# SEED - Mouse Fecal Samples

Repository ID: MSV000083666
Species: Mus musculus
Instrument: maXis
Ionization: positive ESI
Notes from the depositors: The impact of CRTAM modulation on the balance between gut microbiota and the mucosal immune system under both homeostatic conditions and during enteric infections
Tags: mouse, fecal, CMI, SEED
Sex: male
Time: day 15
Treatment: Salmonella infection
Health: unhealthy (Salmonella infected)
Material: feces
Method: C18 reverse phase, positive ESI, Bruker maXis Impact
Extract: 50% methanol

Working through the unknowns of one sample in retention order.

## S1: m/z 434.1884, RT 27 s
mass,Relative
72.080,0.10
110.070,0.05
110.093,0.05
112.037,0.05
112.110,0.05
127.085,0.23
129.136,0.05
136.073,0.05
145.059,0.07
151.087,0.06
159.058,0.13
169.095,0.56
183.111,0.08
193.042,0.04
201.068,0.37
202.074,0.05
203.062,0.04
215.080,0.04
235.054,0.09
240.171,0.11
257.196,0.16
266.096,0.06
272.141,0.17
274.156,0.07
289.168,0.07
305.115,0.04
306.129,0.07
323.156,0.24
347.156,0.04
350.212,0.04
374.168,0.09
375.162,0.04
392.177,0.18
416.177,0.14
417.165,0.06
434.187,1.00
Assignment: Ion C17H32N5O4S2+, likely [M+H]+ of C17H31N5O4S2; structure open. Estimated probability 0.83.
Peak formulas, by exact mass: m/z 434.187 precursor; m/z 416.177 C17H30N5O3S2+ (H2O lost); m/z 392.177 C15H30N5O3S2+ (C2H2O lost); m/z 374.168 C15H28N5O2S2+ (C2H4O2 lost); m/z 350.212 C17H28N5O3+ (H4OS2 lost); m/z 347.156 C14H27N4O2S2+ (C3H5NO2 lost); m/z 323.156 C12H27N4O2S2+; m/z 306.129 C12H24N3O2S2+; m/z 289.168 C12H25N4O2S+; m/z 274.156 C12H24N3O2S+; m/z 272.141 C12H22N3O2S+; m/z 257.196 C12H25N4O2+; m/z 203.062 C11H11N2S+; m/z 193.042 C9H9N2OS+; m/z 183.111 C9H15N2O2+; m/z 169.095 C8H13N2O2+; m/z 159.058 C6H11N2OS+; m/z 145.059 C5H9N2O3+; m/z 129.136 C7H17N2+; m/z 127.085 C6H11N2O+; m/z 112.110 C7H14N+; m/z 112.037 C5H6NO2+; m/z 110.070 C5H8N3+; m/z 72.080 C4H10N+

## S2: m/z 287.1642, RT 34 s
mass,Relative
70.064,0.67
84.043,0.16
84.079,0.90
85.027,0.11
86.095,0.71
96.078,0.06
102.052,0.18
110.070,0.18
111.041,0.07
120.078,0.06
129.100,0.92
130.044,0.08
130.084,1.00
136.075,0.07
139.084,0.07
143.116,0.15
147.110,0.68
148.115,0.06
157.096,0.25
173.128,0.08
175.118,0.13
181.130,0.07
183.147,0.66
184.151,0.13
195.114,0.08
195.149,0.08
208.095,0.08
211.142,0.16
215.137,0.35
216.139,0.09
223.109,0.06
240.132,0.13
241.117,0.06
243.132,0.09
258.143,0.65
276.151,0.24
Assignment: Small ions: 147.110 C6H15N2O2+, 102.052 C4H8NO2+, 86.095 C5H12N+, 84.079 C5H10N+, 70.064 C4H8N+. Possible markers: 86.095 (leucine or isoleucine immonium), 84.079 (lysine or pipecolate immonium), 70.064 (proline immonium). No formula scored well. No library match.

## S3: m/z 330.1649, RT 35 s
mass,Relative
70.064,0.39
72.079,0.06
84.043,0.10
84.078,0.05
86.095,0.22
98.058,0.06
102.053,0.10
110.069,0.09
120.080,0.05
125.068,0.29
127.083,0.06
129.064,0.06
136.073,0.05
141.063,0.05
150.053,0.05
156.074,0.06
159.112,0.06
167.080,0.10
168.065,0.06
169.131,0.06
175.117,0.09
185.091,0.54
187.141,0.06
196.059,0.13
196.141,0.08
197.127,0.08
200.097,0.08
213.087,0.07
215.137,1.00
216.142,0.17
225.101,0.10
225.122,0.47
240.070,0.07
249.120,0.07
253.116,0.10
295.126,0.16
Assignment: [M+H]+ of C14H23N3O6; a weak lead is Asp-Pro-Val, CC(C)C(NC(=O)C1CCCN1C(=O)C(N)CC(=O)O)C(=O)O or something close to it. Estimated probability 0.59.
Candidates for C14H23N3O6 [M+H]+, with the chance of each: Asp-Pro-Val, CC(C)C(NC(=O)C1CCCN1C(=O)C(N)CC(=O)O)C(=O)O: 59%; not listed: 41%
Peak formulas, by exact mass: m/z 295.126 C14H19N2O5+ (H2O + NH3 lost); m/z 253.116 C12H17N2O4+ (C2H7NO2 lost); m/z 249.120 C13H17N2O3+ (CH7NO3 lost); m/z 225.122 C11H17N2O3+; m/z 215.137 C10H19N2O3+; m/z 213.087 C9H13N2O4+; m/z 197.127 C10H17N2O2+; m/z 196.141 C10H18N3O+; m/z 196.059 C9H10NO4+; m/z 187.141 C9H19N2O2+; m/z 185.091 C8H13N2O3+; m/z 169.131 C9H17N2O+; m/z 168.065 C8H10NO3+; m/z 167.080 C8H11N2O2+; m/z 159.112 C7H15N2O2+; m/z 156.074 C6H10N3O2+; m/z 150.053 C8H8NO2+; m/z 141.063 C6H9N2O2+; m/z 136.073 C8H10NO+; m/z 129.064 C5H9N2O2+; m/z 110.069 C5H8N3+; m/z 102.053 C4H8NO2+; m/z 98.058 C5H8NO+; m/z 86.095 C5H12N+; m/z 84.078 C5H10N+; m/z 84.043 C4H6NO+; m/z 72.079 C4H10N+; m/z 70.064 C4H8N+

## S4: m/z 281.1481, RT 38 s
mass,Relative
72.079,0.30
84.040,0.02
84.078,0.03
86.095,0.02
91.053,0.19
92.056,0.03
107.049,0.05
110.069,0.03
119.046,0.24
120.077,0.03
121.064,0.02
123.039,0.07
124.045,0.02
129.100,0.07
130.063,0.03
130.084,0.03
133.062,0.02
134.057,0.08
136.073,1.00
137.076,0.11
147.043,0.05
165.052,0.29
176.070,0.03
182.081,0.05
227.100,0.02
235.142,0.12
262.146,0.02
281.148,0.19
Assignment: Ion C14H21N2O4+, likely [M+H]+ of C14H20N2O4; structure open. Likely class: Carboxylic acids and derivatives. Estimated probability 0.97.
Candidates for C14H20N2O4 [M+H]+, with the chance of each: Val-Tyr, CC(C)C(N)C(=O)NC(Cc1ccc(O)cc1)C(=O)O: 30%; CCCC(N)C(=O)NC(Cc1ccc(O)cc1)C(=O)O: 4%; not listed: 66%
Peak formulas, by exact mass: m/z 281.148 precursor; m/z 235.142 C13H19N2O2+ (CH2O2 lost); m/z 182.081 C9H12NO3+ (C5H9NO lost); m/z 165.052 C9H9O3+; m/z 147.043 C9H7O2+; m/z 136.073 C8H10NO+; m/z 134.057 C8H8NO+; m/z 129.100 C6H13N2O+; m/z 123.039 C2H7N2O4+; m/z 107.049 C7H7O+; m/z 91.053 C7H7+; m/z 72.079 C4H10N+

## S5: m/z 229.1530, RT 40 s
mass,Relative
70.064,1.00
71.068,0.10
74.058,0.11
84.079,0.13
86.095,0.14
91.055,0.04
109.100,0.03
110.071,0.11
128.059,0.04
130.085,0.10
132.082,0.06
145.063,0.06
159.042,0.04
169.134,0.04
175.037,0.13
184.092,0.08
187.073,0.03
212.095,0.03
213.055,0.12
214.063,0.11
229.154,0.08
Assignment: Ion C11H21N2O3+, likely [M+H]+ of C11H20N2O3; structure open. Estimated probability 0.86.
Peak formulas, by exact mass: m/z 229.154 precursor; m/z 130.085 C6H12NO2+ (C5H9NO lost); m/z 86.095 C5H12N+; m/z 84.079 C5H10N+; m/z 74.058 C3H8NO+; m/z 70.064 C4H8N+

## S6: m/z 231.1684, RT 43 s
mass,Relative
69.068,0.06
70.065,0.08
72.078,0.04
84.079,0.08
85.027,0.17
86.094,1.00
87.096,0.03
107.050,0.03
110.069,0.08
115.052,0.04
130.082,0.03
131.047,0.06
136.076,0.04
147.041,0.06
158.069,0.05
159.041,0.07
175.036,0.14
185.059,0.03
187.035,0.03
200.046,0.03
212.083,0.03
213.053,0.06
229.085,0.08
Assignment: Ion C11H23N2O3+, likely [M+H]+ of C11H22N2O3; structure open. Estimated probability 0.88.
Peak formulas, by exact mass: m/z 115.052 C9H7+; m/z 86.094 C5H12N+; m/z 85.027 C4H5O2+; m/z 84.079 C5H10N+; m/z 70.065 C4H8N+; m/z 69.068 C5H9+

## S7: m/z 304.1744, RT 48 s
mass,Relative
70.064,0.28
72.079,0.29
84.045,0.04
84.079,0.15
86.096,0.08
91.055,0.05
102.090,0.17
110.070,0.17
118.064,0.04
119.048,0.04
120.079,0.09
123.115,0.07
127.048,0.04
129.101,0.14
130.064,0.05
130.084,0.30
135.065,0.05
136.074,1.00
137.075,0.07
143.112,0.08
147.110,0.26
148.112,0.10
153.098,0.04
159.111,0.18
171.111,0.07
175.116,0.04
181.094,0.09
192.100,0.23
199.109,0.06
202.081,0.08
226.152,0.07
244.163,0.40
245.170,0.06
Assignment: Tentative formulas, best first: C14H26NO6+ (74% of fragment height). Under C14H26NO6+: peaks explained: 192.100 C11H14NO2+, 136.074 C8H10NO+, 135.065 C5H11O4+, 130.084 C6H12NO2+, 130.064 C9H8N+, 123.115 C9H15+, 119.048 C8H7O+, 118.064 C8H8N+, 102.090 C5H12NO+, 91.055 C7H7+, 86.096 C5H12N+, 84.079 C5H10N+, 84.045 C4H6NO+, 72.079 C4H10N+, 70.064 C4H8N+. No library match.

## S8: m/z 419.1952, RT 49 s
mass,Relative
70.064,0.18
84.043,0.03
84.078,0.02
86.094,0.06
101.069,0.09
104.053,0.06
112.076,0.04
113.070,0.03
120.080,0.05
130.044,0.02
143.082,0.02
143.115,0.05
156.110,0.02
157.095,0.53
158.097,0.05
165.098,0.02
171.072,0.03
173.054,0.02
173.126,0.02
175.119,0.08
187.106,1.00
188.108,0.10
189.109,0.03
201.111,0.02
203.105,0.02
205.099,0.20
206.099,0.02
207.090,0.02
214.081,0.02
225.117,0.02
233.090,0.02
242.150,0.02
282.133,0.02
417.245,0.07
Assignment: Small ions: 101.069 C4H9N2O+, 86.094 C5H12N+, 70.064 C4H8N+. Possible markers: 70.064 (proline immonium). No formula scored well. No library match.

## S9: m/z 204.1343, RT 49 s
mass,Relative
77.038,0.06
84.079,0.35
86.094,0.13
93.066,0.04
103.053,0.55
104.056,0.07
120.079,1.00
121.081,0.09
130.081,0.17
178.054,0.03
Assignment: Ion formula probably C8H18N3O3+. This spectrum alone may not be enough to confirm it.

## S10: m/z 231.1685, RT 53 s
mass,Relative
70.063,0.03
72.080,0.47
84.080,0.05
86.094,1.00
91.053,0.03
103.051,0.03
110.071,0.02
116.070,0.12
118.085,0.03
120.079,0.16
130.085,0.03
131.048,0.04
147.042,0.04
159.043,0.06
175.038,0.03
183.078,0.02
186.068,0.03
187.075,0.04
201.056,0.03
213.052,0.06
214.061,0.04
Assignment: [M+H]+ of C11H22N2O3; a weak lead is H-Ile-Val-OH, CCC(C)C(N)C(=O)NC(C(=O)O)C(C)C or something close to it. Estimated probability 0.56.
Candidates for C11H22N2O3 [M+H]+, with the chance of each: H-Ile-Val-OH, CCC(C)C(N)C(=O)NC(C(=O)O)C(C)C: 11%; Leucylvaline, CC(C)CC(N)C(=O)NC(C(=O)O)C(C)C: 9%; not listed: 80%
Peak formulas, by exact mass: m/z 116.070 C5H10NO2+; m/z 86.094 C5H12N+; m/z 84.080 C5H10N+; m/z 72.080 C4H10N+

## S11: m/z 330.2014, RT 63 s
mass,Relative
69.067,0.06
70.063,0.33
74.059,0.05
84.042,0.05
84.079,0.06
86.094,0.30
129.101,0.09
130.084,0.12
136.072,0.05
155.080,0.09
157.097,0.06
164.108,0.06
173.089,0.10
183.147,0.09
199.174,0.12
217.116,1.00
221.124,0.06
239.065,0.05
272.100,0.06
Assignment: Ion C15H28N3O5+, likely [M+H]+ of C15H27N3O5; structure open. Likely class: Carboxylic acids and derivatives. Estimated probability 0.93.
Candidates for C15H27N3O5 [M+H]+, with the chance of each: Ile-Pro-Thr, CCC(C)C(N)C(=O)N1CCCC1C(=O)NC(C(=O)O)C(C)O: 23%; not listed: 77%
Peak formulas, by exact mass: m/z 217.116 C9H17N2O4+; m/z 183.147 C10H19N2O+; m/z 173.089 C7H13N2O3+; m/z 157.097 C7H13N2O2+; m/z 155.080 C7H11N2O2+; m/z 130.084 C6H12NO2+; m/z 129.101 C6H13N2O+; m/z 86.094 C5H12N+; m/z 84.079 C5H10N+; m/z 84.042 C4H6NO+; m/z 74.059 C3H8NO+

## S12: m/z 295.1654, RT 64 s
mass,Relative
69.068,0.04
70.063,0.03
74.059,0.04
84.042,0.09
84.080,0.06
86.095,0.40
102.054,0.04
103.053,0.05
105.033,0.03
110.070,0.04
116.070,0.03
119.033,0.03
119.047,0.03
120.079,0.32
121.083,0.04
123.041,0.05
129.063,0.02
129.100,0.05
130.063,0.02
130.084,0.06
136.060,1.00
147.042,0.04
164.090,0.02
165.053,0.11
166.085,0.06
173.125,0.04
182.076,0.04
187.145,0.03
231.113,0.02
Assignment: [M+H]+ of C15H22N2O4; a weak lead is H-Leu-Tyr-OH, CC(C)CC(N)C(=O)NC(Cc1ccc(O)cc1)C(=O)O or something close to it. Likely class: Carboxylic acids and derivatives. Estimated probability 0.65.
Candidates for C15H22N2O4 [M+H]+, with the chance of each: H-Leu-Tyr-OH, CC(C)CC(N)C(=O)NC(Cc1ccc(O)cc1)C(=O)O: 10%; Ile-Tyr, CCC(C)C(N)C(=O)NC(Cc1ccc(O)cc1)C(=O)O: 4%; not listed: 86%
Peak formulas, by exact mass: m/z 166.085 C9H12NO2+; m/z 165.053 C9H9O3+; m/z 147.042 C9H7O2+; m/z 136.060 C4H10NO4+; m/z 130.084 C6H12NO2+; m/z 129.100 C6H13N2O+; m/z 123.041 C7H7O2+; m/z 103.053 C8H7+; m/z 102.054 C4H8NO2+; m/z 86.095 C5H12N+; m/z 84.080 C5H10N+; m/z 74.059 C3H8NO+; m/z 69.068 C5H9+

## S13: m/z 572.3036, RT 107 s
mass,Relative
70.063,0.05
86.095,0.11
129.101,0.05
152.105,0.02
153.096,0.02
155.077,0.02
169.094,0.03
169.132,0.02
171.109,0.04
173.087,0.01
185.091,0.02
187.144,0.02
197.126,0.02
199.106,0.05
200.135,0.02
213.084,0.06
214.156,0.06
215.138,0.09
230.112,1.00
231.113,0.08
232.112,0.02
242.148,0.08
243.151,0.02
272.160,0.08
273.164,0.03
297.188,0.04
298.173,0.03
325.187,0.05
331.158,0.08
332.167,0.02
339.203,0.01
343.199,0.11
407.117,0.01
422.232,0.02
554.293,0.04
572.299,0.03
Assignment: Small ions: 86.095 C5H12N+, 70.063 C4H8N+. No formula scored well. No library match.

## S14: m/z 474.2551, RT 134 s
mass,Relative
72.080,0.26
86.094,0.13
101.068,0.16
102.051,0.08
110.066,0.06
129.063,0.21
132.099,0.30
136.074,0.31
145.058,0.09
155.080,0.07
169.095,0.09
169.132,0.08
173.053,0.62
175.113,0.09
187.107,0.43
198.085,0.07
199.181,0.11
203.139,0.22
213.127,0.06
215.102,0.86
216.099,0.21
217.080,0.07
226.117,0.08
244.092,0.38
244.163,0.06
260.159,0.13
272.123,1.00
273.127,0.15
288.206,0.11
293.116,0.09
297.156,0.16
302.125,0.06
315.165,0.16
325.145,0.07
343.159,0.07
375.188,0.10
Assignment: Small ions: 145.058 C5H9N2O3+, 72.080 C4H10N+. No formula scored well. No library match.

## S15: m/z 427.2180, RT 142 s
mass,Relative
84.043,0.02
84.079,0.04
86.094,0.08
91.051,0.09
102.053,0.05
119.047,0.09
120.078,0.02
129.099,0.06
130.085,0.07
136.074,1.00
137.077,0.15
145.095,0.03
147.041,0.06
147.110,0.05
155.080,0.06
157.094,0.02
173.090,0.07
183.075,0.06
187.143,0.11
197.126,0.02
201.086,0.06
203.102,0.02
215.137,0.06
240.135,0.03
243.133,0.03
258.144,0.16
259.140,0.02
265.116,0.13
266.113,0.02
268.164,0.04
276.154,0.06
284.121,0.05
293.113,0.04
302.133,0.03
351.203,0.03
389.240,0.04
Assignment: Ion formula probably C19H31N4O7+. Estimated probability 0.69.
Candidates for C19H27N3O7 [M+NH4]+, with the chance of each: Tyr-Glu-Val, CC(C)C(NC(=O)C(CCC(=O)O)NC(=O)C(N)Cc1ccc(O)cc1)C(=O)O: 30%; not listed: 70%
Peak formulas, by exact mass: m/z 284.121 C12H18N3O5+; m/z 276.154 C11H22N3O5+; m/z 268.164 C13H22N3O3+; m/z 265.116 C13H17N2O4+; m/z 258.144 C11H20N3O4+; m/z 215.137 C10H19N2O3+; m/z 201.086 C8H13N2O4+; m/z 187.143 C9H19N2O2+; m/z 183.075 C8H11N2O3+; m/z 173.090 C7H13N2O3+; m/z 155.080 C7H11N2O2+; m/z 147.110 C6H15N2O2+; m/z 136.074 C8H10NO+; m/z 130.085 C6H12NO2+; m/z 86.094 C5H12N+

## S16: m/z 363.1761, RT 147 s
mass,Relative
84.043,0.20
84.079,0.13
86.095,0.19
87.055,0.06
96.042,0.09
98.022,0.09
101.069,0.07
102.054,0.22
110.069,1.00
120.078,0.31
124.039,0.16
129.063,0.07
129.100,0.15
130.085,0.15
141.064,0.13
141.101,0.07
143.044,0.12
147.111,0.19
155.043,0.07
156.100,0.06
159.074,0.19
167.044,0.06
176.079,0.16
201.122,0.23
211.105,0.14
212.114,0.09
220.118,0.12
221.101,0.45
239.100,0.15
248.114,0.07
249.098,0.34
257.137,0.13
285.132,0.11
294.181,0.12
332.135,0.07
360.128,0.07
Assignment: Likely Thyrotropin releasing hormone, NC(=O)C1CCCN1C(=O)C(Cc1cnc[nH]1)NC(=O)C1CCC(=O)N1 or a close isomer (C16H22N6O4, [M+H]+). Likely class: Polypeptides. Estimated probability 0.75.
Candidates, with the chance of each: Thyrotropin releasing hormone, NC(=O)C1CCCN1C(=O)C(Cc1cnc[nH]1)NC(=O)C1CCC(=O)N1 as [M+H]+: 75%; NC(=O)CCC(N)C(=O)NC(Cc1cnc[nH]1)C(=O)N1CCCC1C(=O)O as [M+H-H2O]+: 3%; not listed: 22%
Peak formulas, by exact mass: m/z 332.135 C15H18N5O4+ (CH5N lost); m/z 285.132 C15H17N4O2+ (CH6N2O2 lost); m/z 257.137 C14H17N4O+; m/z 239.100 C11H15N2O4+; m/z 221.101 C10H13N4O2+; m/z 220.118 C10H14N5O+; m/z 211.105 C10H15N2O3+; m/z 201.122 C9H17N2O3+; m/z 167.044 C7H7N2O3+; m/z 159.074 C6H11N2O3+; m/z 156.100 C8H14NO2+; m/z 155.043 C6H7N2O3+; m/z 147.111 C6H15N2O2+; m/z 143.044 C5H7N2O3+; m/z 141.101 C7H13N2O+; m/z 141.064 C6H9N2O2+; m/z 130.085 C6H12NO2+; m/z 129.100 C6H13N2O+; m/z 124.039 C6H6NO2+; m/z 110.069 C5H8N3+; m/z 102.054 C4H8NO2+; m/z 98.022 C4H4NO2+; m/z 87.055 C3H7N2O+; m/z 86.095 C5H12N+; m/z 84.079 C5H10N+; m/z 84.043 C4H6NO+
